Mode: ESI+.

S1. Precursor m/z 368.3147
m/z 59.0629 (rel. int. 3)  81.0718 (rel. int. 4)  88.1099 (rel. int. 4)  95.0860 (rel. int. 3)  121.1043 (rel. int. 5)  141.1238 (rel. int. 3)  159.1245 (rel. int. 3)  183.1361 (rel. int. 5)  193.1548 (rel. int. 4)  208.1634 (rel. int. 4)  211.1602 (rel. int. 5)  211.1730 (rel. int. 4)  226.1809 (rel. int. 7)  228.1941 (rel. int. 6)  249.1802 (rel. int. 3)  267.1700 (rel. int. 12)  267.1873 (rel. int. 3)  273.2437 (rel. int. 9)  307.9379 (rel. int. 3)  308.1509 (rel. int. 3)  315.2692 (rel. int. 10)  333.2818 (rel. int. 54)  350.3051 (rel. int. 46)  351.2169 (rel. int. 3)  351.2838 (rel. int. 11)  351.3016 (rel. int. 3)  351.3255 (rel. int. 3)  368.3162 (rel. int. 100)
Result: Ion formula C22H42NO3+; adduct and structure open. A better scan would help confirm this. Eluted at 90 s.

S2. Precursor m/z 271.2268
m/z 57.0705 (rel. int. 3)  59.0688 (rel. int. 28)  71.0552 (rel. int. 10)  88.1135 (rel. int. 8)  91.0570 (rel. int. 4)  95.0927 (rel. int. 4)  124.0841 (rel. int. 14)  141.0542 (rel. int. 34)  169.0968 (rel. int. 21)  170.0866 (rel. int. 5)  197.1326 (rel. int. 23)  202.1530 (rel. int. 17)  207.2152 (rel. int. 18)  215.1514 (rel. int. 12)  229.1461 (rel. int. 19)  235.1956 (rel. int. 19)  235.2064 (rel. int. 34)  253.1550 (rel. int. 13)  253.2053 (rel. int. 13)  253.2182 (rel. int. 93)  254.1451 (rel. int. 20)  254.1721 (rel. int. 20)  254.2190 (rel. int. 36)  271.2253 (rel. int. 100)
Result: Tentative composition C16H31O3+. Eluted at 80 s.

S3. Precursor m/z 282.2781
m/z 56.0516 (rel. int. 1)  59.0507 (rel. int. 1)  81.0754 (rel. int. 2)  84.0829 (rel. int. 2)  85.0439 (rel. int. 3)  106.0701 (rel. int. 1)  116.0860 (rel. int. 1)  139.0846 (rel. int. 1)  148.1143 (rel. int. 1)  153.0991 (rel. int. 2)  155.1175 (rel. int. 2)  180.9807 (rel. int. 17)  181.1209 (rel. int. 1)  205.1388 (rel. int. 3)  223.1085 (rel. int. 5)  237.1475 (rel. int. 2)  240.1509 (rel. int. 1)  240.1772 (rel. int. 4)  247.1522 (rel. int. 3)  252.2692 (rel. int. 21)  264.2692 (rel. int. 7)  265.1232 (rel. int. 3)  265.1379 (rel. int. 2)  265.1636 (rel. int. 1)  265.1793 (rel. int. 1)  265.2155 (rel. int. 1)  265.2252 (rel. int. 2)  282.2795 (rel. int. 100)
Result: Tentative composition C18H36NO+. Eluted at 98 s.

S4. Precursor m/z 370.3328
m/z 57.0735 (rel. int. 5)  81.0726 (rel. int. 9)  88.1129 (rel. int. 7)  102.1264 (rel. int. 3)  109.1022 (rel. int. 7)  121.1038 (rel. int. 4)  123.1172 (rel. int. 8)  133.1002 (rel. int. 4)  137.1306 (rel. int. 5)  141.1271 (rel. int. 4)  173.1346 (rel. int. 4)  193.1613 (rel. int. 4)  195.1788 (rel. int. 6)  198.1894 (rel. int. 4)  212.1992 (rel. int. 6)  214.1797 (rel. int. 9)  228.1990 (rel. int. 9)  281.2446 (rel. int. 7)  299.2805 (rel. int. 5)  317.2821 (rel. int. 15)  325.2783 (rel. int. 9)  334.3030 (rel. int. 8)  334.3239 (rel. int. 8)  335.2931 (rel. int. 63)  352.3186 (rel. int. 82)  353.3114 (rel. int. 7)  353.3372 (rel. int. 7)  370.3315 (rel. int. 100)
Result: By mass alone: 123.1172 C9H15+, 88.1129 C5H14N+. Eluted at 70 s.

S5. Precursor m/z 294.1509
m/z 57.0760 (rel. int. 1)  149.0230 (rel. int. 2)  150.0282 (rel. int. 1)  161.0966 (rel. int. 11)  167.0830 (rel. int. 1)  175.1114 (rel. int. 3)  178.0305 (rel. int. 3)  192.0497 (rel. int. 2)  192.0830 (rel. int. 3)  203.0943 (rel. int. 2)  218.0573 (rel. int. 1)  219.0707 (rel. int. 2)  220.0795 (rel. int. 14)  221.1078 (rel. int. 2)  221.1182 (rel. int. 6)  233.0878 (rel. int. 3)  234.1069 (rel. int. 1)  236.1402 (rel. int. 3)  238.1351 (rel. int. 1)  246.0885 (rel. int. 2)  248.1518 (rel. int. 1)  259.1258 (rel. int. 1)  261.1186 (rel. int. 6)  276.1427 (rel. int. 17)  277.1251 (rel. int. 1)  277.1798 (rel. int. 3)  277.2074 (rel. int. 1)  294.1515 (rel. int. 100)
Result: Ranked ion formulas (unconfirmed): C16H24NO2S+ (score 0.16, explains 52%). Eluted at 82 s.

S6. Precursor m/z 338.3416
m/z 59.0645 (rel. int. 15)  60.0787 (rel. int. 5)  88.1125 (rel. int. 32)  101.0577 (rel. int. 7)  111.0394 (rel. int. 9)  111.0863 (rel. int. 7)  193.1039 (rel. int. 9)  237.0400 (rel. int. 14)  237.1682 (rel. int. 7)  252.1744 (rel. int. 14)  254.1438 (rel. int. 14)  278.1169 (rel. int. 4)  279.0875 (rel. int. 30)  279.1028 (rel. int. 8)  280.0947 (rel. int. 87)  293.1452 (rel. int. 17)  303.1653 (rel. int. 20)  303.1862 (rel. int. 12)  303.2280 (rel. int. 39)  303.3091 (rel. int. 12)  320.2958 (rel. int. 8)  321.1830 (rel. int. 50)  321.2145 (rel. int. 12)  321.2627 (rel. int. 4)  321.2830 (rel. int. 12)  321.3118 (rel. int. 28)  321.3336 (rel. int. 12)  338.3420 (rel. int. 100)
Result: Tentative composition C22H44NO+. Eluted at 82 s.

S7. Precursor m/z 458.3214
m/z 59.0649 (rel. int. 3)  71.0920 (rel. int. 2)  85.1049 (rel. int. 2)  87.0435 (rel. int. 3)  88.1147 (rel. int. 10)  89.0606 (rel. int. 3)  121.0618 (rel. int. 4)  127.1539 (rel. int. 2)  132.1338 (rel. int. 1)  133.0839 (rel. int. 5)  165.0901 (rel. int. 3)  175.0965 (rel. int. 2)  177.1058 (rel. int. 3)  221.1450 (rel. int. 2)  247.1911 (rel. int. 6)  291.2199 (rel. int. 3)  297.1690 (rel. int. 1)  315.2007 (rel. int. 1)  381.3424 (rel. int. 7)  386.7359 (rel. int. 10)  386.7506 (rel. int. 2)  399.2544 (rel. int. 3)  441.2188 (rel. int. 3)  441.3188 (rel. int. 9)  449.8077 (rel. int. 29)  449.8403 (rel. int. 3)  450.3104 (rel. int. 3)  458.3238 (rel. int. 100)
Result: By mass alone: 89.0606 C4H9O2+, 87.0435 C4H7O2+. Eluted at 75 s.

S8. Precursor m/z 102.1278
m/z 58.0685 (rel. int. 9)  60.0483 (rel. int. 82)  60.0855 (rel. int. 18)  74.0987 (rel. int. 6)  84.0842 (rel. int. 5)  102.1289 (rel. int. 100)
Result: Tentative composition C6H16N+. Eluted at 80 s.

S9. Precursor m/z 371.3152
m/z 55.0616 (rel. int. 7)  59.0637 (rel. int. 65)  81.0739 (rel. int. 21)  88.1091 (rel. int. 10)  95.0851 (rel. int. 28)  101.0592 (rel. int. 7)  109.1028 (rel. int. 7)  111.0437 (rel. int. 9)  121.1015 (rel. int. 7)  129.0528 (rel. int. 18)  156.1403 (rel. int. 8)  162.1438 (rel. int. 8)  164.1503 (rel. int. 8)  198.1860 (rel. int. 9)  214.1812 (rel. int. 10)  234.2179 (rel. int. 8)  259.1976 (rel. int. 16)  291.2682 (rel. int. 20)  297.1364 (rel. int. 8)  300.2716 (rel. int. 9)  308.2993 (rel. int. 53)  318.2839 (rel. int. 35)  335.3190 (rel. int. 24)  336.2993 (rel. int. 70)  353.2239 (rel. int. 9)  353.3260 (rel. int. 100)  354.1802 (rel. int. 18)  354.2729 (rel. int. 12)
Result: Tentative composition C22H43O4+. The call may need more than this one scan. Eluted at 78 s.

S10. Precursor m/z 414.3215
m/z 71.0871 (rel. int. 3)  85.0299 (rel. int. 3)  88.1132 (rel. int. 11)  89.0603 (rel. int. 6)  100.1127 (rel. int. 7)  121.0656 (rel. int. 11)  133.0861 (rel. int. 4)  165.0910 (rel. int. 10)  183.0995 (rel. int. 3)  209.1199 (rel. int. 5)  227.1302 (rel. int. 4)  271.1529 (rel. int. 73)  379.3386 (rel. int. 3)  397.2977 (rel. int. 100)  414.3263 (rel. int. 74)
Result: By mass alone: 121.0656 C8H9O+, 100.1127 C6H14N+, 89.0603 C4H9O2+. Eluted at 91 s.

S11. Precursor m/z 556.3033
m/z 340.2948 (rel. int. 6)  371.2308 (rel. int. 3)  415.2843 (rel. int. 100)(C26H39O4+)  539.3150 (rel. int. 4)  556.3013 (rel. int. 74)(C28H47NO8P+ (precursor))
Result: Tentative composition C28H47NO8P+. Class: Glycerophospholipids. (p = 0.75). Eluted at 87 s.

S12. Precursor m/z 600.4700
m/z 89.0611 (rel. int. 2)  104.1051 (rel. int. 1)  133.0859 (rel. int. 4)(C6H13O3+)  177.1125 (rel. int. 2)(C8H17O4+)  184.0706 (rel. int. 2)  221.1366 (rel. int. 1)  257.2453 (rel. int. 1)  262.0796 (rel. int. 1)  301.2709 (rel. int. 1)  309.1909 (rel. int. 1)(C14H29O7+)  371.2370 (rel. int. 1)  415.2320 (rel. int. 1)  415.2545 (rel. int. 8)(C18H39O10+)  437.2000 (rel. int. 4)  459.2445 (rel. int. 4)  459.2700 (rel. int. 1)  481.2206 (rel. int. 1)  518.3212 (rel. int. 14)  539.1947 (rel. int. 2)  539.4079 (rel. int. 1)  540.2457 (rel. int. 1)  540.3007 (rel. int. 1)  548.3381 (rel. int. 1)  583.3171 (rel. int. 1)  583.4430 (rel. int. 16)(C30H63O10+ (loss of NH3))  600.4670 (rel. int. 100)(C30H66NO10+ (precursor))
Result: Tentatively Polidocanol, CCCCCCCCCCCCOCCOCCOCCOCCOCCOCCOCCOCCOCCO or a related isomer (C30H62O10, [M+NH4]+). A better scan would help confirm this. (p = 0.57). Eluted at 97 s.
Chance of each structure for C30H62O10 [M+NH4]+: Polidocanol, CCCCCCCCCCCCOCCOCCOCCOCCOCCOCCOCCOCCOCCO (0.57); something else (0.43)

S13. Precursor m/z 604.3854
m/z 87.0451 (rel. int. 3)  121.0649 (rel. int. 3)(C8H9O+)  163.0742 (rel. int. 4)  177.1272 (rel. int. 26)(C12H17O+ from *Cc1cc(C)c(O)c(C(C)(C)C)c1)  207.1015 (rel. int. 39)(C12H15O3+)  219.1371 (rel. int. 4)(C14H19O2+ from *C(=O)CCc1cc(C)c(O)c(C(C)(C)C)c1)  263.1639 (rel. int. 66)(C16H23O3+ from *CCOC(=O)CCc1cc(C)c(O)c(C(C)(C)C)c1)  475.2324 (rel. int. 28)(C26H35O8+)  531.2940 (rel. int. 17)(C30H43O8+ (loss of C4H11N))  587.3560 (rel. int. 4)(C34H51O8+ (loss of NH3))  604.3816 (rel. int. 100)(C34H54NO8+ (precursor))
Result: [M+NH4]+ of C34H50O8, probably Cc1cc(CCC(=O)OCCOCCOCCOC(=O)CCc2cc(C)c(O)c(C(C)(C)C)c2)cc(C(C)(C)C)c1O. Class: Benzene and substituted derivatives. (p = 0.81). Eluted at 76 s.
Chance of each structure for C34H50O8 [M+NH4]+: Cc1cc(CCC(=O)OCCOCCOCCOC(=O)CCc2cc(C)c(O)c(C(C)(C)C)c2)cc(C(C)(C)C)c1O (0.81); Cc1cc(O)c(C(C)(C)C)cc1CCC(=O)OCCOCCOCCOC(=O)CCc1cc(C(C)(C)C)c(O)cc1C (0.05); something else (0.14)

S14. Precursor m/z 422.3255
m/z 129.0184 (rel. int. 5)(C5H5O4+)  130.0252 (rel. int. 2)  139.0027 (rel. int. 5)  140.0044 (rel. int. 2)  141.0077 (rel. int. 2)  157.0147 (rel. int. 4)  159.0154 (rel. int. 2)  185.0784 (rel. int. 6)(C7H14NaO4+)  186.0823 (rel. int. 5)  187.0833 (rel. int. 5)  215.0691 (rel. int. 2)  217.0335 (rel. int. 2)  218.0358 (rel. int. 2)  261.1594 (rel. int. 2)  271.1444 (rel. int. 3)  274.0949 (rel. int. 3)  289.1438 (rel. int. 2)  330.1582 (rel. int. 2)  331.1581 (rel. int. 7)  331.1741 (rel. int. 3)  362.2230 (rel. int. 3)  363.2513 (rel. int. 63)(C20H36NaO4+ (loss of C3H9N))  376.3173 (rel. int. 3)(C22H43NNaO2+ (loss of CH2O2))  387.3184 (rel. int. 2)  405.1532 (rel. int. 1)  405.2358 (rel. int. 26)  405.3436 (rel. int. 3)  422.3231 (rel. int. 100)(C23H45NNaO4+ (precursor))
Result: Tentatively the lipid CAR 16:0 (C23H45NO4, [M+Na]+). Another ion of the same compound would help confirm this. (p = 0.61). Eluted at 86 s.

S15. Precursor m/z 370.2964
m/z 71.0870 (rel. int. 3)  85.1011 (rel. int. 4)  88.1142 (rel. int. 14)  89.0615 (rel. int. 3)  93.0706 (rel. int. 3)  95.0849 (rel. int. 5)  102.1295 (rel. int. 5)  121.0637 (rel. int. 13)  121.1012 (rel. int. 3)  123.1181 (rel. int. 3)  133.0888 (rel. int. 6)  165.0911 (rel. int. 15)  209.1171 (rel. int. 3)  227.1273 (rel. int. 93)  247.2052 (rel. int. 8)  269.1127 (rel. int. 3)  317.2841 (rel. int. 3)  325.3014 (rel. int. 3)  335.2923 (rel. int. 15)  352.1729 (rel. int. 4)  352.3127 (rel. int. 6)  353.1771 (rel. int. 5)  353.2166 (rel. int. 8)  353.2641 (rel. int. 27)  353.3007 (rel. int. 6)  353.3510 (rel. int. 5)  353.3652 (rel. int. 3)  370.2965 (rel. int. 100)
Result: By mass alone: 95.0849 C7H11+. Ranked ion formulas (unconfirmed): C21H40NO4+ (score 0.17, explains 36%). Eluted at 95 s.

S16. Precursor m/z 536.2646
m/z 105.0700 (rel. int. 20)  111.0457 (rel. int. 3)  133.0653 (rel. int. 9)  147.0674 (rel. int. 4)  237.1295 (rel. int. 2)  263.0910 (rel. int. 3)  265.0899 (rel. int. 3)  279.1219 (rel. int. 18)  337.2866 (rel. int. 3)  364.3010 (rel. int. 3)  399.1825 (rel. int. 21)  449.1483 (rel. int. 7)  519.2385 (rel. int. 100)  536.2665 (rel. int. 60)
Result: Precursor loses NH3 to 519.2385. By mass alone: 105.0700 C8H9+. Ranked ion formulas (unconfirmed): C26H43NNaO7S+ (score 0.36, explains 89%); C23H42N3O9S+ (score 0.16, explains 91%). Eluted at 71 s.

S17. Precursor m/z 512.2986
m/z 89.0608 (rel. int. 8)  102.0542 (rel. int. 16)(C4H8NO2+)  133.0864 (rel. int. 45)(C6H13O3+)  177.1117 (rel. int. 20)(C8H17O4+)  221.1354 (rel. int. 4)  239.1492 (rel. int. 5)(C10H23O6+)  254.2519 (rel. int. 7)  283.1627 (rel. int. 12)  313.2742 (rel. int. 81)(C19H37O3+)  327.2045 (rel. int. 100)(C17H29NO5+•)  327.2896 (rel. int. 43)(C20H39O3+)  340.2986 (rel. int. 11)  452.0694 (rel. int. 10)  494.2814 (rel. int. 8)  494.2924 (rel. int. 18)  495.2999 (rel. int. 10)  495.3838 (rel. int. 32)  495.4035 (rel. int. 15)
Result: Ion C23H47NO9P+, likely [M+H]+ of C23H46NO9P; structure open. Class: Glycerophospholipids. A better scan would help confirm this. (p = 0.88). Eluted at 83 s.
Chance of each structure for C23H46NO9P [M+H]+: CCCCCCCCCCCCCCCC(=O)OCC(O)COP(=O)(O)OC(C)C(N)C(=O)O (0.25); CCCCCCCCCCCCCCCC(=O)OCC(O)COP(=O)(O)OCC(N)C(=O)OC (in silico) (0.04); CCCCCCCCCCCCCC(C)C(=O)OCC(O)COP(=O)(O)OC(C)C(N)C(=O)O (0.03); something else (0.68)

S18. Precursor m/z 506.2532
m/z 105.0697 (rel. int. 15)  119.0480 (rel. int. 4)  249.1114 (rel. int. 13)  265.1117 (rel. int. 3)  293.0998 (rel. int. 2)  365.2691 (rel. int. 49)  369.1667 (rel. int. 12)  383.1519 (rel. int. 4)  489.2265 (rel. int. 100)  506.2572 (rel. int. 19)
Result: Precursor loses NH3 to 489.2265. By mass alone: 105.0697 C8H9+. Ranked ion formulas (unconfirmed): C22H40N3O8S+ (score 0.47, explains 95%). Eluted at 83 s.

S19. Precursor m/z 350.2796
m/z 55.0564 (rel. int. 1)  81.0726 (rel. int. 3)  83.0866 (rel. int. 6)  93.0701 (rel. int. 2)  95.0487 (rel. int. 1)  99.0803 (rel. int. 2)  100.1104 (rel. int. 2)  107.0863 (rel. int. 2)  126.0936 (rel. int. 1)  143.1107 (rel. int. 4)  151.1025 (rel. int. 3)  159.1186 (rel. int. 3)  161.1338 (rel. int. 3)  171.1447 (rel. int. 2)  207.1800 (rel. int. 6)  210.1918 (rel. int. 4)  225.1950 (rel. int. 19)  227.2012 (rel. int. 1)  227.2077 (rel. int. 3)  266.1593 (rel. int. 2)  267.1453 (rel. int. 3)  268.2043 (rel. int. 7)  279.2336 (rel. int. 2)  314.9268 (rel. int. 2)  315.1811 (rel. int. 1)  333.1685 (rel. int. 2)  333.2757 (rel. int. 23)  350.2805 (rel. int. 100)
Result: By mass alone: 107.0863 C8H11+, 93.0701 C7H9+. Ranked ion formulas (unconfirmed): C20H36N3O2+ (score 0.09, explains 33%). Eluted at 90 s.

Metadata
Sample origin: Homo sapiens
Genotype: ACADM knockdown (shACADM6)
Strain: GSC 8-11
Material: cultured cells
Dataset: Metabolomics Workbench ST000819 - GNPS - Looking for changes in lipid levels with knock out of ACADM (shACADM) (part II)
